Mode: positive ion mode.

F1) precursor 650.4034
W [up to 10%]: 195.1111 221.1379 [C10H21O5+] 146.0937 648.3794 147.1014 [C7H15O3+] 151.0865 73.0285 [C3H5O2+] 158.0928 123.0435 [C7H7O2+] 615.3620 173.1096 103.0762 [C5H11O2+] 194.1170 [C11H16NO2+] 236.1622 243.1212 175.0991 129.0899 261.1585 | M [10 to 30%]: 102.0680 131.0871 191.1277 [C9H19O4+] 166.0892 87.0424 134.0896 199.0943 | S [30 to 70%]: 177.1116 [C8H17O4+] | Vs [over 70%]: 133.0861 [C6H13O3+] 89.0600 [C4H9O2+]
Annotation: Ion formula probably C32H61NO10P+. A better scan would help confirm this. Confidence 0.74. It comes off at 6.2 min.

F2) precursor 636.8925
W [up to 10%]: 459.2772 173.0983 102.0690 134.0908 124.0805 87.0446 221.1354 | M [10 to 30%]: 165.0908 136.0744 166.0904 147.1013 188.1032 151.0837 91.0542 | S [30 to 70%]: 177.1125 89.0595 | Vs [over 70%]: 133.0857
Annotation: By mass alone: 91.0542 C7H7+, 89.0595 C4H9O2+, 87.0446 C4H7O2+. Commonly read as 89.0595 (polyethylene glycol unit), though other structures fit. It comes off at 4.9 min.

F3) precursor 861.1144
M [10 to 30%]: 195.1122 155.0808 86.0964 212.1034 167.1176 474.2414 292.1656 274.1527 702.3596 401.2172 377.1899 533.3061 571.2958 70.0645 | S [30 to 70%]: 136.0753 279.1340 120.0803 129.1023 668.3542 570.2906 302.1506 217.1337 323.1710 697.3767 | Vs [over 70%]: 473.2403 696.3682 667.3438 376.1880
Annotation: By mass alone: 120.0803 C8H10N+, 86.0964 C5H12N+, 70.0645 C4H8N+. Commonly read as 120.0803 (phenylalanine immonium), 86.0964 (leucine or isoleucine immonium), 70.0645 (proline immonium), though other structures fit. It comes off at 4.5 min.

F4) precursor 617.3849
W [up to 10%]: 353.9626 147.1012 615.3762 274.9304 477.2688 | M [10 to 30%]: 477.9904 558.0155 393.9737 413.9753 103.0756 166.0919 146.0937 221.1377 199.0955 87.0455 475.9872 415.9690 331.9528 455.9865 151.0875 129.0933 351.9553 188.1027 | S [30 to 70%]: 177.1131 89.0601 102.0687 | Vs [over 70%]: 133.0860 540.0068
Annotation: By mass alone: 151.0875 C8H11N2O+, 103.0756 C5H11O2+, 89.0601 C4H9O2+. Commonly read as 89.0601 (polyethylene glycol unit), though other structures fit. It comes off at 5.8 min.

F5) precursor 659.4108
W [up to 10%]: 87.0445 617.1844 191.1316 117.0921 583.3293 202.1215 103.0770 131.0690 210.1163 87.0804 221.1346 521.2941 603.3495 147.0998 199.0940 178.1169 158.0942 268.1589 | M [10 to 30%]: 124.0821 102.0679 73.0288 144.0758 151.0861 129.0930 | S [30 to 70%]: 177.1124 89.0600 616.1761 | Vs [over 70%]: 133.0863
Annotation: By mass alone: 133.0863 C6H13O3+, 89.0600 C4H9O2+, 87.0445 C4H7O2+, 73.0288 C3H5O2+. Commonly read as 133.0863 (polyethylene glycol unit), 89.0600 (polyethylene glycol unit), though other structures fit. It comes off at 6.2 min.

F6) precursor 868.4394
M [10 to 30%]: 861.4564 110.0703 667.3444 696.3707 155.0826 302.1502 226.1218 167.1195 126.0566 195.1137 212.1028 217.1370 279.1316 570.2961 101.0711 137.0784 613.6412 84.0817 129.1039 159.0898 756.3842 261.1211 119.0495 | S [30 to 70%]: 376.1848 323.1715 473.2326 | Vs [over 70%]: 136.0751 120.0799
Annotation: By mass alone: 101.0711 C4H9N2O+, 84.0817 C5H10N+. Commonly read as 84.0817 (lysine or pipecolate immonium), though other structures fit. It comes off at 4.5 min.

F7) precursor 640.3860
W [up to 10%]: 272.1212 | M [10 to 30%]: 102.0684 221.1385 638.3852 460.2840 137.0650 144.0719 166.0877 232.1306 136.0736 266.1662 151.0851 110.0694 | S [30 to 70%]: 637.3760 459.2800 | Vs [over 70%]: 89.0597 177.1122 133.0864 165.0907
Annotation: By mass alone: 133.0864 C6H13O3+, 89.0597 C4H9O2+. Commonly read as 133.0864 (polyethylene glycol unit), 89.0597 (polyethylene glycol unit), though other structures fit. It comes off at 4.9 min.

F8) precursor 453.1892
W [up to 10%]: 413.0768 | M [10 to 30%]: 319.1152 [C15H20NaO6+ loss of C9H10O] 137.0455 [C4H9O5+] | Vs [over 70%]: 453.1890 [precursor]
Annotation: Ion formula probably C24H30NaO7+. Confidence 0.72. It comes off at 5.8 min.

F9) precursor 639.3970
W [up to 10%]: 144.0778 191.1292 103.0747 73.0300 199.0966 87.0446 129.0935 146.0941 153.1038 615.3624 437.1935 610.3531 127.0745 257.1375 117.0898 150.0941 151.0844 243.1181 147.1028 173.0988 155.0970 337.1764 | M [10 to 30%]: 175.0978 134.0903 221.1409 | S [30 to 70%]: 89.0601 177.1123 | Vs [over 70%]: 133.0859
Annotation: By mass alone: 89.0601 C4H9O2+, 87.0446 C4H7O2+. Commonly read as 89.0601 (polyethylene glycol unit), though other structures fit. It comes off at 6.3 min.

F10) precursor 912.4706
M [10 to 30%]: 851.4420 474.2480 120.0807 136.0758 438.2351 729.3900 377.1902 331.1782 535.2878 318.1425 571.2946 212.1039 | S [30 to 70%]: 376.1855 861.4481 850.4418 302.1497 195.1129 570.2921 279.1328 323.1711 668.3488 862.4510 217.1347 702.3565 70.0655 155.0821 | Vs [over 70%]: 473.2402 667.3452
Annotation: By mass alone: 155.0821 C7H11N2O2+, 120.0807 C8H10N+, 70.0655 C4H8N+. Commonly read as 120.0807 (phenylalanine immonium), 70.0655 (proline immonium), though other structures fit. It comes off at 4.5 min.

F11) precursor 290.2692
W [up to 10%]: 243.2527 115.0408 118.0861 [C5H12NO2+ loss of C11H24O] 120.0813 | M [10 to 30%]: 88.0758 [C4H10NO+] 110.0709 | S [30 to 70%]: 290.2689 [precursor] | Vs [over 70%]: 242.2477 [C15H32NO+ loss of CH4O2]
Annotation: Ion formula probably C16H36NO3+. Confidence 0.50. It comes off at 5.4 min.
Candidates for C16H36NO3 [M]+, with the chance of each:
- dodecyl-hydroxy-bis(2-hydroxyethyl)azanium, CCCCCCCCCCCC[N+](O)(CCO)CCO (43%)
- not listed (57%)

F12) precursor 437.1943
W [up to 10%]: 304.1247 228.9695 131.0018 246.9772 259.0943 [C13H16NaO4+ loss of C11H14O2] 415.1690 149.0141 167.0219 169.0485 397.1591 311.1261 [C17H20NaO4+ loss of C7H10O2] 136.9196 172.9432 248.9860 | M [10 to 30%]: 303.1209 [C15H20NaO5+ loss of C9H10O] | Vs [over 70%]: 437.1934 [precursor]
Annotation: Likely formula C24H30O6 ([M+Na]+, ion C24H30NaO6+). Confidence 0.74. It comes off at 6.1 min.
Candidates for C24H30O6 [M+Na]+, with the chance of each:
- Dimethyldibenzylidene sorbitol, Cc1ccc(C2OC3COC(c4ccc(C)c(C)c4)OC3C(C(O)CO)O2)cc1C (7%)
- CCc1ccc(C2OC3COC(c4ccc(CC)cc4)OC3C(C(O)CO)O2)cc1 (6%)
- Cc1ccc(C2OCC(C3OC(c4ccc(C)c(C)c4)OC3C(O)CO)O2)cc1C (5%)
- Cc1ccc(C2OC3COC(c4ccc(C)cc4C)OC3C(C(O)CO)O2)c(C)c1 (5%)
- not listed (77%)

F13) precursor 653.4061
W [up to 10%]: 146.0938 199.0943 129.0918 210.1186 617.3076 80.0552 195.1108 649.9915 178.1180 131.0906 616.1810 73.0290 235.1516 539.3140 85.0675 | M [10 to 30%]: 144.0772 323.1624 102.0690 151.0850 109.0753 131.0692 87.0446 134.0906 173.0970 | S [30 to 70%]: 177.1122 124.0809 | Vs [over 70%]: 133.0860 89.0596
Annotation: By mass alone: 129.0918 C7H13O2+, 89.0596 C4H9O2+, 87.0446 C4H7O2+, 73.0290 C3H5O2+. Commonly read as 89.0596 (polyethylene glycol unit), though other structures fit. It comes off at 6.2 min.

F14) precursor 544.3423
W [up to 10%]: 316.1898 [C12H31NO6P+] 109.1012 [C8H13+] 91.0581 254.2139 165.0860 523.3019 89.0624 184.1821 544.3439 [precursor] | M [10 to 30%]: 273.2263 183.1735 133.0849 | S [30 to 70%]: 90.0549 [C3H8NO2+] 184.0737 [C5H15NO4P+] | Vs [over 70%]: 272.2231 [C15H30NO3+]
Annotation: Tentatively the lipid LPC 20:4 (C28H50NO7P, [M+H]+). A better scan would help confirm this. Confidence 0.64. It comes off at 6.4 min.

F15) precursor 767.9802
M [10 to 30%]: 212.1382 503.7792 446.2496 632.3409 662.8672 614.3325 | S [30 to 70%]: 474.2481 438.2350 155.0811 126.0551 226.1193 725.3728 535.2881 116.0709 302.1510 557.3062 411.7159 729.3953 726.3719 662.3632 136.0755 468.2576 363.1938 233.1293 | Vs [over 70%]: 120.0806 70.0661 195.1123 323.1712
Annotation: By mass alone: 126.0551 C6H8NO2+, 120.0806 C8H10N+, 116.0709 C5H10NO2+. Commonly read as 120.0806 (phenylalanine immonium), though other structures fit. It comes off at 4.5 min.

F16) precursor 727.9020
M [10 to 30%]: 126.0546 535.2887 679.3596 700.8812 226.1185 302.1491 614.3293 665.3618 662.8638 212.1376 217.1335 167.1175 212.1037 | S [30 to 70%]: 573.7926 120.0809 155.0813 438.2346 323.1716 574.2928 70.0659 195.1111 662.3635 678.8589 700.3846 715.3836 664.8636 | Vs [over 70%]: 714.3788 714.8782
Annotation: By mass alone: 120.0809 C8H10N+, 70.0659 C4H8N+. Commonly read as 120.0809 (phenylalanine immonium), 70.0659 (proline immonium), though other structures fit. It comes off at 4.4 min.

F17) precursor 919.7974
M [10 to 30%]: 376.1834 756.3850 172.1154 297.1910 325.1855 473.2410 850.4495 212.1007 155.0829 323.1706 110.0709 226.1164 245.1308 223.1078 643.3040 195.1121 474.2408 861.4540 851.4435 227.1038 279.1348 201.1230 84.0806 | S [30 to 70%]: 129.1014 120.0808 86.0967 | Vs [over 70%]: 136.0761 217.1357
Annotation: By mass alone: 136.0761 C8H10NO+, 120.0808 C8H10N+, 110.0709 C5H8N3+, 86.0967 C5H12N+, 84.0806 C5H10N+. Commonly read as 136.0761 (tyrosine immonium), 120.0808 (phenylalanine immonium), 110.0709 (histidine immonium), though other structures fit. It comes off at 4.5 min.

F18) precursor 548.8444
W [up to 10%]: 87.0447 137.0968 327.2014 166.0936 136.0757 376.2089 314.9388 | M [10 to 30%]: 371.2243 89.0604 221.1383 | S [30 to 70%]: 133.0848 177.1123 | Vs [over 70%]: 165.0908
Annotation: By mass alone: 137.0968 C9H13O+, 89.0604 C4H9O2+, 87.0447 C4H7O2+. Commonly read as 89.0604 (polyethylene glycol unit), though other structures fit. It comes off at 4.8 min.

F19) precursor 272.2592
W [up to 10%]: 256.2625 131.0032 84.0813 [C5H10N+ loss of C11H24O2] 102.0911 [C5H12NO+ loss of C11H22O] 70.0676 | M [10 to 30%]: 272.2586 [precursor] 255.2548 86.0626 | S [30 to 70%]: 100.0762 [C5H10NO+ loss of C11H24O] | Vs [over 70%]: 254.2483 [C16H32NO+ loss of H2O]
Annotation: Likely formula C16H33NO2 ([M+H]+, ion C16H34NO2+). Confidence 0.80. It comes off at 5.4 min.
Candidates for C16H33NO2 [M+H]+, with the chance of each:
- CCCCCCCCCCCCN1CCOC(O)C1 (in silico) (11%)
- not listed (89%)

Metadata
Species: Homo sapiens
Acquired on: maXis
Sample: extract: methanol; material: saliva; time: time point 9; treatment: after tooth brushing
Dataset: SEED - Saliva Metabolomics
MassIVE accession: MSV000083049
